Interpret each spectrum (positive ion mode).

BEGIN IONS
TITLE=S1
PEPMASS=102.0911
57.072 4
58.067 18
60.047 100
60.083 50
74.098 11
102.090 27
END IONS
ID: Tentative composition C5H12NO+. Elutes at 672 s.

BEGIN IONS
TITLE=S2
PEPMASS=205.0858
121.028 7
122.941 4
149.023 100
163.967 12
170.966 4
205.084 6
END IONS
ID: Neutral losses: C4H8 to 149.023. Fragment formulas: 149.023 C8H5O3+, 121.028 C7H5O2+. Likely Monobutyl phthalate, CCCCOC(=O)c1ccccc1C(=O)O or a close isomer (C12H14O4, [M+H-H2O]+). Elutes at 673 s.
Chance of each structure for C12H14O4 [M+H-H2O]+: Monobutyl phthalate, CCCCOC(=O)c1ccccc1C(=O)O 0.40; none of these 0.60

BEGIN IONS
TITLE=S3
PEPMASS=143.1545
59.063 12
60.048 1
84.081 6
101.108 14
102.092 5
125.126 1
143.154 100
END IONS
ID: Neutral losses: C3H6 to 101.108, C3H9N to 84.081. Main product ions: 101.108 C5H13N2+, 84.081 C5H10N+. C8H19N2+; most likely C8H18N2 as [M+H]+. No structure assigned. Elutes at 675 s.
Chance of each structure for C8H18N2 [M+H]+: N,N'-di(propan-2-yl)ethene-1,2-diamine, CC(C)NC=CNC(C)C 0.06; N,N'-di(propan-2-yl)ethanimidamide, CC(=NC(C)C)NC(C)C 0.06; none of these 0.88

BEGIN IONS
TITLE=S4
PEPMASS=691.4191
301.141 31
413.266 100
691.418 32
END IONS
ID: Tentative composition C40H60NaO8+. This scan alone may not settle the call. Elutes at 676 s.

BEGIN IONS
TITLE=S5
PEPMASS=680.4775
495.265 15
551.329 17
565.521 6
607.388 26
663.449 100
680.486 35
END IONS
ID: Neutral losses: NH3 to 663.449. Main product ions: 663.449 C42H64O4P+, 607.388 C38H56O4P+. Likely Tris(2,4-di-tert-butylphenyl)phosphate, CC(C)(C)c1ccc(OP(=O)(Oc2ccc(C(C)(C)C)cc2C(C)(C)C)Oc2ccc(C(C)(C)C)cc2C(C)(C)C)c(C(C)(C)C)c1 or a close isomer (C42H63O4P, [M+NH4]+). Likely class: Organic phosphoric acids and derivatives. Elutes at 688 s.
Chance of each structure for C42H63O4P [M+NH4]+: Tris(2,4-di-tert-butylphenyl)phosphate, CC(C)(C)c1ccc(OP(=O)(Oc2ccc(C(C)(C)C)cc2C(C)(C)C)Oc2ccc(C(C)(C)C)cc2C(C)(C)C)c(C(C)(C)C)c1 0.36; tris(3,5-ditert-butylphenyl) phosphate, CC(C)(C)c1cc(OP(=O)(Oc2cc(C(C)(C)C)cc(C(C)(C)C)c2)Oc2cc(C(C)(C)C)cc(C(C)(C)C)c2)cc(C(C)(C)C)c1 0.04; none of these 0.60

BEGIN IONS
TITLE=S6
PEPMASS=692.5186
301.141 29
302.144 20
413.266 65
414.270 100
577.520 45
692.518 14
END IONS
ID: Tentative composition C37H75NO8P+. This scan alone may not settle the call. Elutes at 723 s.

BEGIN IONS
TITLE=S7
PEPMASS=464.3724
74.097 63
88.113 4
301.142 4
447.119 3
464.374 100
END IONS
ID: Tentative composition C28H50NO4+. Elutes at 748 s.

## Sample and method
Species: Mus musculus
Study design: Macrophages from wild type and RAGE knockout mice were left untreated or exposed to BSA control, palmitate plus oleate, or conditioned media from adipocytes treated with BSA or palmitate plus oleate. The study examines how fatty acids and genotype affect macrophage lipid levels, with 4 replicates per group.
Material: macrophages
Genotype: wild type
Treatment: adipocyte conditioned medium, BSA
Method: QTOF positive mode
Project: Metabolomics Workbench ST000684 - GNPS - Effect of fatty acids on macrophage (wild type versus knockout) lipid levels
